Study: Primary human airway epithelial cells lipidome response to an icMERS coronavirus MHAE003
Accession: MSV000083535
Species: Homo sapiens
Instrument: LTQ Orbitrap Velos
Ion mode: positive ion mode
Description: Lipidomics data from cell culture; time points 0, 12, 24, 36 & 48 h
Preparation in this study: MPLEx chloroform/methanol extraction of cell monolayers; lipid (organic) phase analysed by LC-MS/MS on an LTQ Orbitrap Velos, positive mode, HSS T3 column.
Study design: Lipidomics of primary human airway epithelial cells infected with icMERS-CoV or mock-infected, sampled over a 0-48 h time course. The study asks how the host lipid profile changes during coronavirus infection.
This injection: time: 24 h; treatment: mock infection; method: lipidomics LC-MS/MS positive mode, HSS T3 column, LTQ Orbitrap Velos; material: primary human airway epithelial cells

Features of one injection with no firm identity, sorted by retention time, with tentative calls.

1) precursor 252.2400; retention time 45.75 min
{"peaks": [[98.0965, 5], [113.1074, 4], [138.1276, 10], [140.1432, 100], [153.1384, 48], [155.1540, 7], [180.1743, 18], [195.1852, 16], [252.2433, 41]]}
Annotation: Ion C15H30N3+, likely [M+H]+ of C15H29N3; structure open.
Peak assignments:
  98.0965: C6H12N+
  138.1276: C9H16N+
  140.1432: C9H18N+
  153.1384: C9H17N2+
  155.1540: C9H19N2+
  180.1743: C12H22N+
  195.1852: C12H23N2+
  252.2433: precursor

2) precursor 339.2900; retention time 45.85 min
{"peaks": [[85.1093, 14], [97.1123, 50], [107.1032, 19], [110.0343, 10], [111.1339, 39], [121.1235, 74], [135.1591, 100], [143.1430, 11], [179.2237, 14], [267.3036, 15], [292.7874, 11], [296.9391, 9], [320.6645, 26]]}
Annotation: The ion is C21H39O3+. This scan alone may not settle the call. Some main peaks are unassigned, so the spectrum may be mixed.

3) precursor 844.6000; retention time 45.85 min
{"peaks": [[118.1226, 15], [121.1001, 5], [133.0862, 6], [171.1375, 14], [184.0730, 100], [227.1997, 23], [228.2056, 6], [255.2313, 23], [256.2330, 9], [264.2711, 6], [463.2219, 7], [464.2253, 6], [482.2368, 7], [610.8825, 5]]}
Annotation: Best ion formula, uncertain: C46H87NO10P+.
Peak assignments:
  118.1226: C6H16NO+
  121.1001: C9H13+
  171.1375: C10H19O2+
  184.0730: C5H15NO4P+
  227.1997: C14H27O2+
  255.2313: C16H31O2+
  463.2219: C25H36O6P+

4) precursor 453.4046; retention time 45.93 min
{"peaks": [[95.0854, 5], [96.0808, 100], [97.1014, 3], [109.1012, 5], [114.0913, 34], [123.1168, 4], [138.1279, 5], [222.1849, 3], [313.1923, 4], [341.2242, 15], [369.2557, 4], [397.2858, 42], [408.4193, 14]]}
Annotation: By mass alone: 96.0808 C6H10N+, 95.0854 C7H11+.

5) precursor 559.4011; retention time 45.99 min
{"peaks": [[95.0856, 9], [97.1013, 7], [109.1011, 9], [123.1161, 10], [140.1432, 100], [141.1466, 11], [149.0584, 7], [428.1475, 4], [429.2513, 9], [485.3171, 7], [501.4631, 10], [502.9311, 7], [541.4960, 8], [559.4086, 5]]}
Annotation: By mass alone: 140.1432 C9H18N+, 123.1161 C9H15+, 109.1011 C8H13+, 97.1013 C7H13+, 95.0856 C7H11+.

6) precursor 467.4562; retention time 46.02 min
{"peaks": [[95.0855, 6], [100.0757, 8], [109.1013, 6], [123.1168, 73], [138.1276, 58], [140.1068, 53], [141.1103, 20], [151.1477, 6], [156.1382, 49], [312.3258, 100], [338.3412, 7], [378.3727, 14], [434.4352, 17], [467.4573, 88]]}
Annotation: Ion C29H59N2O2+, likely [M+H]+ of C29H58N2O2; structure open.
Peak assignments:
  95.0855: C7H11+
  100.0757: C5H10NO+
  109.1013: C8H13+
  123.1168: C9H15+
  138.1276: C9H16N+
  140.1068: C8H14NO+
  151.1477: C11H19+
  156.1382: C9H18NO+
  312.3258: C20H42NO+
  338.3412: C22H44NO+
  378.3727: C25H48NO+
  467.4573: precursor
Chance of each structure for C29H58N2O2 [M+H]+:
  CCCCCCCCCCCCCCCCCCCC(=O)NC1CC(C)(C)N(O)C(C)(C)C1 (in silico): 0.20
  other: 0.80

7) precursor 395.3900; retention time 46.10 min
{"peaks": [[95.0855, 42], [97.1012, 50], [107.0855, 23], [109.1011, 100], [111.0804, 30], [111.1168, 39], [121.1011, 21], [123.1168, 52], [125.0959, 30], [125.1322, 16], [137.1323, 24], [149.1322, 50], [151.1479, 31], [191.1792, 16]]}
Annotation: Ion C26H51O2+, likely [M+H]+ of C26H50O2; structure open.
Peak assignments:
  95.0855: C7H11+
  97.1012: C7H13+
  107.0855: C8H11+
  109.1011: C8H13+
  111.0804: C7H11O+
  111.1168: C8H15+
  121.1011: C9H13+
  123.1168: C9H15+
  125.0959: C8H13O+
  125.1322: C9H17+
  137.1323: C10H17+
  149.1322: C11H17+
  151.1479: C11H19+
  191.1792: C14H23+

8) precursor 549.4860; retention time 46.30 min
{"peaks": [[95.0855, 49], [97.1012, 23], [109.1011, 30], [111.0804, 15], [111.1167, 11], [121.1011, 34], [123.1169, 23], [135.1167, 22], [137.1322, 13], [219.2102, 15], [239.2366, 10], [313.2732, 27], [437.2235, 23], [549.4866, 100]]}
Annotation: Ion C35H65O4+, likely [M+H-H2O]+ of C35H66O5; structure open. Likely class: Glycerolipids.
Peak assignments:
  95.0855: C7H11+
  97.1012: C7H13+
  109.1011: C8H13+
  111.0804: C7H11O+
  111.1167: C8H15+
  121.1011: C9H13+
  123.1169: C9H15+
  135.1167: C10H15+
  137.1322: C10H17+
  219.2102: C16H27+
  239.2366: C16H31O+
  313.2732: C19H37O3+
  549.4866: precursor

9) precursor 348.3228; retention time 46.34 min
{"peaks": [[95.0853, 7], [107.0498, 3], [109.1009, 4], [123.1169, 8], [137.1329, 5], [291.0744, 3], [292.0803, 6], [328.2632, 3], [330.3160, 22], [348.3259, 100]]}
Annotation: Best ion formula, uncertain: C23H42NO+.
Peak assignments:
  95.0853: C7H11+
  107.0498: C7H7O+
  109.1009: C8H13+
  123.1169: C9H15+
  137.1329: C10H17+
  330.3160: C23H40N+
  348.3259: precursor

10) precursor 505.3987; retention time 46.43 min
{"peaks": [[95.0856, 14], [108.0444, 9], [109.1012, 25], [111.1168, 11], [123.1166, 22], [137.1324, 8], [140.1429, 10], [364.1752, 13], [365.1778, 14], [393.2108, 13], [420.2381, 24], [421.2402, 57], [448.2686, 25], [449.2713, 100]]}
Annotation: By mass alone: 140.1429 C9H18N+, 137.1324 C10H17+, 123.1166 C9H15+, 111.1168 C8H15+, 109.1012 C8H13+, 95.0856 C7H11+.

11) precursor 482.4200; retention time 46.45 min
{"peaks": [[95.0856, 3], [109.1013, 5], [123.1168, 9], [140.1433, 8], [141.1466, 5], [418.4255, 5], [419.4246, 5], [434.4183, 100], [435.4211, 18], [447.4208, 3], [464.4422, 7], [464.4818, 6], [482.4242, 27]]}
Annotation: Precursor loses CH4S to 434.4183. By mass alone: 140.1433 C9H18N+, 123.1168 C9H15+, 109.1013 C8H13+.

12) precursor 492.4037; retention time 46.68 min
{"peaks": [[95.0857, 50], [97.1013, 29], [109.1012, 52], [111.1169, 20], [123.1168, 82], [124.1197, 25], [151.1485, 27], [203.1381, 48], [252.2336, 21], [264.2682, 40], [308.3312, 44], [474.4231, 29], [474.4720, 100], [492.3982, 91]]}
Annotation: Best ion formula, uncertain: C30H54NO4+. This scan alone may not settle the call.
Peak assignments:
  95.0857: C7H11+
  97.1013: C7H13+
  109.1012: C8H13+
  111.1169: C8H15+
  123.1168: C9H15+
  151.1485: C11H19+
  252.2336: C16H30NO+
  264.2682: C18H34N+
  308.3312: C21H42N+

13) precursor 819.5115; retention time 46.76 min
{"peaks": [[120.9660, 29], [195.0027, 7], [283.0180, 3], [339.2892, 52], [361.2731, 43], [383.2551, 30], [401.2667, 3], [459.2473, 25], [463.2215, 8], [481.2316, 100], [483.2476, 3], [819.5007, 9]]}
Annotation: Ion C44H77NaO10P+, likely [M+Na]+ of C44H77O10P; structure open.
Peak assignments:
  195.0027: C3H9NaO6P+
  339.2892: C21H39O3+

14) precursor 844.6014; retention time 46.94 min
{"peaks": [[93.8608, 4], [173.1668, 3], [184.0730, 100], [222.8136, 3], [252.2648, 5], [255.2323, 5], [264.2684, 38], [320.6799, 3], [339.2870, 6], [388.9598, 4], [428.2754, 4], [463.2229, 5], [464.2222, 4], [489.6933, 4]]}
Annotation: Probably PS 40:2, C46H86NO10P, as [M+H]+.
Peak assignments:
  184.0730: C5H15NO4P+
  255.2323: C16H31O2+
  264.2684: C18H34N+
  339.2870: C21H39O3+
  428.2754: C19H43NO7P+
  463.2229: C25H36O6P+

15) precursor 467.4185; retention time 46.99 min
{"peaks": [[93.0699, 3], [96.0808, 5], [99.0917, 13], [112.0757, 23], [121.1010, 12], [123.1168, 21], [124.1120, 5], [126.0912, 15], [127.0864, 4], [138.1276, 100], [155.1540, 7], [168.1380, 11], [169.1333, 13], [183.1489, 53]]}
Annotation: Ion C28H55N2O3+, likely [M+H]+ of C28H54N2O3; structure open. Likely class: Fatty Acyls.
Peak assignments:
  96.0808: C6H10N+
  99.0917: C5H11N2+
  112.0757: C6H10NO+
  121.1010: C9H13+
  123.1168: C9H15+
  124.1120: C8H14N+
  126.0912: C7H12NO+
  138.1276: C9H16N+
  155.1540: C9H19N2+
  168.1380: C10H18NO+
  169.1333: C9H17N2O+
  183.1489: C10H19N2O+

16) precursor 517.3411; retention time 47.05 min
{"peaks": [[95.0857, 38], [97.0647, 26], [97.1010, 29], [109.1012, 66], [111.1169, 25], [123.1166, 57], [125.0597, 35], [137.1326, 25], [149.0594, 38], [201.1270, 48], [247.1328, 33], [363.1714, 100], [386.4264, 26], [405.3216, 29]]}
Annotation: Candidate ion formulas, none certain: C33H45N2O3+ (88% of fragment height). By mass alone: 137.1326 C10H17+, 123.1166 C9H15+, 111.1169 C8H15+, 109.1012 C8H13+, 97.1010 C7H13+, 95.0857 C7H11+.

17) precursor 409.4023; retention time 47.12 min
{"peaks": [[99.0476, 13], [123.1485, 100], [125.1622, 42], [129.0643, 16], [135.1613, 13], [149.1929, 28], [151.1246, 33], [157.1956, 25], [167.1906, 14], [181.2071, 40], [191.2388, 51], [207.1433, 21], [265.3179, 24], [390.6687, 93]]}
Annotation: The ion is C27H53O2+. This scan alone may not settle the call. Some main peaks are unassigned, so the spectrum may be mixed.

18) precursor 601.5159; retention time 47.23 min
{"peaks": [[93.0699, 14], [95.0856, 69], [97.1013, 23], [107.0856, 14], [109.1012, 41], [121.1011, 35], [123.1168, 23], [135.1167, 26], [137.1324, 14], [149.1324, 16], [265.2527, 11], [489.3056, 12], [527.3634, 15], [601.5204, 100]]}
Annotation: Ion C39H69O4+, likely [M+H-H2O]+ of C39H70O5; structure open. Likely class: Glycerolipids.
Peak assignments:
  93.0699: C7H9+
  95.0856: C7H11+
  97.1013: C7H13+
  107.0856: C8H11+
  109.1012: C8H13+
  121.1011: C9H13+
  123.1168: C9H15+
  135.1167: C10H15+
  137.1324: C10H17+
  149.1324: C11H17+
  265.2527: C18H33O+
  601.5204: precursor

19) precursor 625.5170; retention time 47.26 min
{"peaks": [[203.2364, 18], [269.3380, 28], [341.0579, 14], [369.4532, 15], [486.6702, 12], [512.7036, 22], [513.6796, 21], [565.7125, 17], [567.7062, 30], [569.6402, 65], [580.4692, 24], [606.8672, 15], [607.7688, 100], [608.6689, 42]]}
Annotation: The ion is C41H69O4+. This scan alone may not settle the call.

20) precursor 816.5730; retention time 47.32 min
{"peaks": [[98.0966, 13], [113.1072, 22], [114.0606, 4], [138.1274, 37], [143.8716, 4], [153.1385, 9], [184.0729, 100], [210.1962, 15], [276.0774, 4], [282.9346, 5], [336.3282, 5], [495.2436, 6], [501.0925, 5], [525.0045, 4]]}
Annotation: By mass alone: 153.1385 C9H17N2+, 138.1274 C9H16N+, 113.1072 C6H13N2+, 98.0966 C6H12N+.

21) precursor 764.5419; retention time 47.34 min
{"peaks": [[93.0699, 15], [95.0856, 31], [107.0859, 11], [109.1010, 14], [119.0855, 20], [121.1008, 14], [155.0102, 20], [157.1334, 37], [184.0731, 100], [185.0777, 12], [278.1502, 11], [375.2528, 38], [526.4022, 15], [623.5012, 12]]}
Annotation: Best ion formula, uncertain: C40H79NO10P+. This scan alone may not settle the call.
Peak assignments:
  93.0699: C7H9+
  95.0856: C7H11+
  107.0859: C8H11+
  109.1010: C8H13+
  119.0855: C9H11+
  121.1008: C9H13+
  155.0102: C3H8O5P+
  184.0731: C5H15NO4P+
  278.1502: C12H25NO4P+
  375.2528: C23H35O4+
  526.4022: C30H57NO4P+
  623.5012: C34H72O7P+

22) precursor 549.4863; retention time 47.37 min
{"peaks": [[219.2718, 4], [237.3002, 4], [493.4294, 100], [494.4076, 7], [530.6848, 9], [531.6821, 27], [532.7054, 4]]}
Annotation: The ion is C35H65O4+. This scan alone may not settle the call.

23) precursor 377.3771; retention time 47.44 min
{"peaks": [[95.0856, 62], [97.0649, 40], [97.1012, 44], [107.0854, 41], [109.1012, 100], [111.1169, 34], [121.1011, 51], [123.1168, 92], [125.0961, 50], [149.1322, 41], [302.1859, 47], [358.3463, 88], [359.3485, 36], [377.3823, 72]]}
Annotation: Best ion formula, uncertain: C26H49O+.
Peak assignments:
  95.0856: C7H11+
  97.0649: C6H9O+
  97.1012: C7H13+
  107.0854: C8H11+
  109.1012: C8H13+
  111.1169: C8H15+
  121.1011: C9H13+
  123.1168: C9H15+
  125.0961: C8H13O+
  149.1322: C11H17+

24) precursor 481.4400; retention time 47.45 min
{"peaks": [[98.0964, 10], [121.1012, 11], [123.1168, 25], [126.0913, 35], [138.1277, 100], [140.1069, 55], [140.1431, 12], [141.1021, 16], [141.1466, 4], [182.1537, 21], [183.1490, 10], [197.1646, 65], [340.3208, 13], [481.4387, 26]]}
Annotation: By mass alone: 140.1431 C9H18N+, 138.1277 C9H16N+, 123.1168 C9H15+, 121.1012 C9H13+, 98.0964 C6H12N+.

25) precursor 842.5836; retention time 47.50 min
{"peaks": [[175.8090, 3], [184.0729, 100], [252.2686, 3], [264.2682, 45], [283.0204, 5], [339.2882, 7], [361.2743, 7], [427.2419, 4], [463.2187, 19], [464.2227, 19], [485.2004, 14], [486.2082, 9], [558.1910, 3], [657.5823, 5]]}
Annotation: Best ion formula, uncertain: C46H85NO10P+. This scan alone may not settle the call.
Peak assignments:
  184.0729: C5H15NO4P+
  264.2682: C18H34N+
  283.0204: C8H12O9P+
  339.2882: C21H39O3+
  361.2743: C23H37O3+
  657.5823: C43H77O4+

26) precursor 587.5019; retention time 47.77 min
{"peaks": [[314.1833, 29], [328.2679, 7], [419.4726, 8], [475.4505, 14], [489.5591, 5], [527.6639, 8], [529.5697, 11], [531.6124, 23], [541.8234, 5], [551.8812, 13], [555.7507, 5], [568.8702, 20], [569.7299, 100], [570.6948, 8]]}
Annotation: Best ion formula, uncertain: C38H67O4+. This scan alone may not settle the call.

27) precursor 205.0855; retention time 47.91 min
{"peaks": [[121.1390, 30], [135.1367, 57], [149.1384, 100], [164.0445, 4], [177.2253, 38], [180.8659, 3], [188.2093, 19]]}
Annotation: Best ion formula, uncertain: C12H13O3+. Some main peaks are unassigned, so the spectrum may be mixed.

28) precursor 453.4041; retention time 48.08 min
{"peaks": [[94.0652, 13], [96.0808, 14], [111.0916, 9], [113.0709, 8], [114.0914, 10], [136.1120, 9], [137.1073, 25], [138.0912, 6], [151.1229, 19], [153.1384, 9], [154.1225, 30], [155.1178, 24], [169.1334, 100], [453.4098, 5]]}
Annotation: Ion C27H53N2O3+, likely [M+H]+ of C27H52N2O3; structure open. Likely class: Fatty Acyls.
Peak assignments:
  94.0652: C6H8N+
  96.0808: C6H10N+
  111.0916: C6H11N2+
  113.0709: C5H9N2O+
  114.0914: C6H12NO+
  136.1120: C9H14N+
  137.1073: C8H13N2+
  138.0912: C8H12NO+
  151.1229: C9H15N2+
  153.1384: C9H17N2+
  154.1225: C9H16NO+
  155.1178: C8H15N2O+
  169.1334: C9H17N2O+
  453.4098: precursor

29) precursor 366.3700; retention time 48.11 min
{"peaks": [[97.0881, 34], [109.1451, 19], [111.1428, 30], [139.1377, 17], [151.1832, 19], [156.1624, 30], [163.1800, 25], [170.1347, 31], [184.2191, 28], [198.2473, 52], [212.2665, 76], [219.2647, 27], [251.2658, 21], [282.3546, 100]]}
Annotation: The ion is C24H48NO+. This scan alone may not settle the call. Some main peaks are unassigned, so the spectrum may be mixed.
